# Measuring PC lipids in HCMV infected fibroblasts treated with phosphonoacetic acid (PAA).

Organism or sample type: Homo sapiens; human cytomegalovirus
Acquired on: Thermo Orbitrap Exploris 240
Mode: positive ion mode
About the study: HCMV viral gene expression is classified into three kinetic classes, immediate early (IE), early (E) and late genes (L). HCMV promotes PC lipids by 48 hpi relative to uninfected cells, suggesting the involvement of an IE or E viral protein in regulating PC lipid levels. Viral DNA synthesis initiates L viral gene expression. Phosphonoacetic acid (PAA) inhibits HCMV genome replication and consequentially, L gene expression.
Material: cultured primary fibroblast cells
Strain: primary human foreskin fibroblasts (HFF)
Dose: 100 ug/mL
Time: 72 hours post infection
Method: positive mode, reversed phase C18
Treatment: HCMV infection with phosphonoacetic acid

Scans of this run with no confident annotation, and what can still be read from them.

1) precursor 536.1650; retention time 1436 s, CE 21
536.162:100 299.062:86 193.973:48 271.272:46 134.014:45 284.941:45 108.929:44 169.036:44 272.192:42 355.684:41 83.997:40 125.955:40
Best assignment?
Likely siloxane background ion. This scan alone may not settle the call. Confidence 0.93.

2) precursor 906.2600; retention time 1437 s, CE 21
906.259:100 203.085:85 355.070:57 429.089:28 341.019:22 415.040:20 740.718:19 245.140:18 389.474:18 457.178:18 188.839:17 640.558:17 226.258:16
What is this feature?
Likely siloxane background ion. This scan alone may not settle the call. Confidence 0.93.

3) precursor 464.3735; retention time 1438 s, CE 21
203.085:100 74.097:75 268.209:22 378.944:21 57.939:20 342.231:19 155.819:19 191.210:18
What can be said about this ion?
Ion formula C28H50NO4+; adduct and structure open.

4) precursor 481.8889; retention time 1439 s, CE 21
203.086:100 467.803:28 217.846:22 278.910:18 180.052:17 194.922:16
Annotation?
Likely inorganic or metal-containing ion. This scan alone may not settle the call. Confidence 0.78. The spectrum may be mixed.

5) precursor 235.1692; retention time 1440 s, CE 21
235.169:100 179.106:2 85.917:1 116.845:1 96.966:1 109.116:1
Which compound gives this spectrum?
Ion formula probably C15H23O2+.

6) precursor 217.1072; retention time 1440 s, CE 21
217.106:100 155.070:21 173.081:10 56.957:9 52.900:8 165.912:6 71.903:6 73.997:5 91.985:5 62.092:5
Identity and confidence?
Unassigned.

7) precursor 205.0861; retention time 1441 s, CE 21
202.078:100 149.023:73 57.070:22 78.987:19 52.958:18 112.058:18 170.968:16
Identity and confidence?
Ion formula probably C12H13O3+.

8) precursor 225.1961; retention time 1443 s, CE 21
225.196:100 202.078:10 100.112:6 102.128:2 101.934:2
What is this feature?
Ion formula C13H25N2O+; adduct and structure open. This scan alone may not settle the call.

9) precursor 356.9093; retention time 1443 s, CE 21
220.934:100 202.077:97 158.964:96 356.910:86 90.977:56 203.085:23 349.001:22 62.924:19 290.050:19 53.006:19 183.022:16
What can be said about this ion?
Likely inorganic or metal-containing ion. Confidence 0.80.

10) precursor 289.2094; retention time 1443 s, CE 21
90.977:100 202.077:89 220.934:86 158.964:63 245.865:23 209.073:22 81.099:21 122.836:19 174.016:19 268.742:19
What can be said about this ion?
Likely inorganic or metal-containing ion. This scan alone may not settle the call. Confidence 0.78. The spectrum may be mixed.

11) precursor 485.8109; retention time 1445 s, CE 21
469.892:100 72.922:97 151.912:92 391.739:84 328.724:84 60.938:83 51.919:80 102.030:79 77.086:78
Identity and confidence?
Likely inorganic or metal-containing ion. Confidence 0.65.

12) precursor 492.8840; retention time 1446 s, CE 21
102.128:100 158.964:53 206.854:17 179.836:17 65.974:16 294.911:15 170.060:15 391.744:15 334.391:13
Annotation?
Likely inorganic or metal-containing ion. Confidence 0.65. The spectrum may be mixed.

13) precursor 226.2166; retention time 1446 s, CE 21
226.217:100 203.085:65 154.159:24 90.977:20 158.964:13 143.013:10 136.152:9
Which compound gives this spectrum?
Ion formula probably C14H28NO+. This scan alone may not settle the call. The spectrum may be mixed.

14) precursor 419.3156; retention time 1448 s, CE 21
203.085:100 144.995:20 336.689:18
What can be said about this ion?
Ion formula probably C26H43O4+.

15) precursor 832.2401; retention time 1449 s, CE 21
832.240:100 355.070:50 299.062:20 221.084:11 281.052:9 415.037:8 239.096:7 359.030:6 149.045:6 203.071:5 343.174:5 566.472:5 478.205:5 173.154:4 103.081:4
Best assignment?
No annotation.

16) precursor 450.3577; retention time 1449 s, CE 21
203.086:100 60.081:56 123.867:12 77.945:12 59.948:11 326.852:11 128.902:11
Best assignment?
Ion formula probably C27H48NO4+.

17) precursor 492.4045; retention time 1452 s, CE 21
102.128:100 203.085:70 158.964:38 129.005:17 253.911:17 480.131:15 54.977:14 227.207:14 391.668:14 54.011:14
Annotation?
Ion formula probably C30H54NO4+. This scan alone may not settle the call.

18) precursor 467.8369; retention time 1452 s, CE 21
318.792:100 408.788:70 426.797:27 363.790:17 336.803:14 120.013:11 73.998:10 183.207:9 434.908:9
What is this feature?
Likely inorganic or metal-containing ion. Confidence 0.80.

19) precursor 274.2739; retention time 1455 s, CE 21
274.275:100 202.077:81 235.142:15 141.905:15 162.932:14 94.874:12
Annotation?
Ion formula probably C16H36NO2+. Much of the strong signal is not assigned to this ion.
